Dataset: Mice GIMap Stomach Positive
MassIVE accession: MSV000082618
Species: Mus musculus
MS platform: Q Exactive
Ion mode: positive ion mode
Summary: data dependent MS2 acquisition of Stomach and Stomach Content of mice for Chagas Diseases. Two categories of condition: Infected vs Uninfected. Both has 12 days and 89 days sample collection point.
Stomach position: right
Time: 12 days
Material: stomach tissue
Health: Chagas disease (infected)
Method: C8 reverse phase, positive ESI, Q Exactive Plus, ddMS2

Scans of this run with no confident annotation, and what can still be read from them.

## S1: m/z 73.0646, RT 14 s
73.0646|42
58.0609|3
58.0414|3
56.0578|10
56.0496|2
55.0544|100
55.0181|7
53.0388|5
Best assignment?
Ion C4H9O+, likely [M+H]+ of C4H8O; structure open. (p = 0.92).
Possible structures for C4H8O [M+H]+ (probability): Tetrahydrofuran, C1CCOC1: 0.34; Butanone, CCC(C)=O: 0.08; 2-methylpropanal, CC(C)C=O: 0.06; Cyclobutanol, OC1CCC1: 0.03; not listed: 0.49
Fragment ions: 55.0544 = C4H7+; 73.0646 = C4H9O+ precursor

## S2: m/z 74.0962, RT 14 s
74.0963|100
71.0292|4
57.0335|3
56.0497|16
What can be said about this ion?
The ion is C4H12N+. This scan alone may not settle the call.

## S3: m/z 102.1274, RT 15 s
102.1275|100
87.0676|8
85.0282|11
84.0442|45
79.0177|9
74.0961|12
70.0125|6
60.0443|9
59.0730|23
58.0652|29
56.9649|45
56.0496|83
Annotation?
Ion C6H16N+, likely [M+H]+ of C6H15N; structure open.

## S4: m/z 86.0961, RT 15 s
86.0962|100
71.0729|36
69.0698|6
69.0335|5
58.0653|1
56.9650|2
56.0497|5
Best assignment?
The ion is C5H12N+. This scan alone may not settle the call. (p = 0.98).
Fragment ions: 56.0497 = C3H6N+; 69.0698 = C5H9+; 86.0962 = C5H12N+ precursor

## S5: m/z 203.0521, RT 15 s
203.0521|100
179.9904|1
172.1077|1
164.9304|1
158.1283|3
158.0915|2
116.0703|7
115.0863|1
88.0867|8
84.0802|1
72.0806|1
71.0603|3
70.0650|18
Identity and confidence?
Fragments with one fitting formula: 71.0603 C3H7N2+.

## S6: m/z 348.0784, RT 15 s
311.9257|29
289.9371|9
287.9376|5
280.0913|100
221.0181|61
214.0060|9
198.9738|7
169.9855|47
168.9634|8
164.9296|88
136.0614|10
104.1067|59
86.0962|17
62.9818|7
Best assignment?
Fragments with one fitting formula: 136.0614 C5H6N5+, 104.1067 C5H14NO+, 86.0962 C5H12N+.

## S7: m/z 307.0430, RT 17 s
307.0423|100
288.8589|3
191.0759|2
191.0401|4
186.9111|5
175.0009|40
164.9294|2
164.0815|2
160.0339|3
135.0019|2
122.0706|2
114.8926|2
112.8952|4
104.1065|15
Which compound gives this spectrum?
[M+K]+ of C10H12N4O5, probably Inosine, O=c1nc[nH]c2c1ncn2C1OC(CO)C(O)C1O. Another ion of the same compound would help confirm this. (p = 0.70).
Fragment ions: 122.0706 = C6H8N3+; 160.0339 = C4H6N3O4+; 164.0815 = C8H10N3O+; 175.0009 = C5H4KN4O+; 191.0401 = C4H7N4O5+; 307.0423 = C10H12KN4O5+ precursor

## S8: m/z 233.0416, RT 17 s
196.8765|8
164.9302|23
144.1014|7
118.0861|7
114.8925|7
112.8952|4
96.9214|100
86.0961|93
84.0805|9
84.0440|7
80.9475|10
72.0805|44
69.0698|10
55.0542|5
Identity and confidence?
Fragments with one fitting formula: 84.0805 C5H10N+, 84.0440 C4H6NO+, 72.0805 C4H10N+, 55.0542 C4H7+.

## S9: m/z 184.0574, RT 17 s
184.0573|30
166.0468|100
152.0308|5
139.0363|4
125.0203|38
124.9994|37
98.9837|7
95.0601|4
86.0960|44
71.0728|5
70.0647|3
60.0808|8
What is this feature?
Ion formula probably C6H11NNaO4+. (p = 0.57).
Possible structures for C6H11NO4 [M+Na]+ (probability): Glutamic acid gamma methyl ester, COC(=O)CCC(N)C(=O)O: 0.34; not listed: 0.66
Fragment ions: 60.0808 = C3H10N+; 125.0203 = C4H6NaO3+; 152.0308 = C5H7NNaO3+; 166.0468 = C6H9NNaO3+; 184.0573 = C6H11NNaO4+ precursor

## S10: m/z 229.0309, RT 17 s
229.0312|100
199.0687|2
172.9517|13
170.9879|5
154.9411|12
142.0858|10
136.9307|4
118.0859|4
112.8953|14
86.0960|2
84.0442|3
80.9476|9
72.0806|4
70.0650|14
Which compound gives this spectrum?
Unassigned.

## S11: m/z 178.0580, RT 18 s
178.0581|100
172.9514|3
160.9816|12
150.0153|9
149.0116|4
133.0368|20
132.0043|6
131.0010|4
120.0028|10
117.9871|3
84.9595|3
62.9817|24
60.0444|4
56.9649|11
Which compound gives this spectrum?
The ion is C6H9N3NaO2+.

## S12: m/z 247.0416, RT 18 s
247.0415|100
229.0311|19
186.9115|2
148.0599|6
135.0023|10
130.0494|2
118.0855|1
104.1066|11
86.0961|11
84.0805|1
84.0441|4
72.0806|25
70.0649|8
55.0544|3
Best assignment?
Neutral losses: H2O to 229.0311. Fragments with one fitting formula: 84.0441 C4H6NO+. Formula candidates: C5H15N2O5S2+ (score 0.20, explains 76%).

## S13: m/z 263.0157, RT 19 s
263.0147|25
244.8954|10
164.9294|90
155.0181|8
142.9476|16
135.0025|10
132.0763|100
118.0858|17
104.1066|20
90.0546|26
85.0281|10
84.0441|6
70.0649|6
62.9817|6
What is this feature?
Fragments with one fitting formula: 85.0281 C4H5O2+, 84.0441 C4H6NO+.

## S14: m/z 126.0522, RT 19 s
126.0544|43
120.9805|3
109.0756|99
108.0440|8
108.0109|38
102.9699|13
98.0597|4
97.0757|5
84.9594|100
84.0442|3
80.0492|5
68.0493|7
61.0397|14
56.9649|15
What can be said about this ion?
Ion formula probably C6H8NO2+. Some main peaks are unassigned, so the spectrum may be mixed.

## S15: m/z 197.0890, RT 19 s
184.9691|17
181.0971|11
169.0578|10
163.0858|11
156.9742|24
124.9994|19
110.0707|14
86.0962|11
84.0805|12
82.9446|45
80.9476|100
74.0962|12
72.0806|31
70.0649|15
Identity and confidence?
Neutral losses: C2H4 to 169.0578. Fragments with one fitting formula: 86.0962 C5H12N+, 84.0805 C5H10N+, 74.0962 C4H12N+, 72.0806 C4H10N+, 70.0649 C4H8N+.
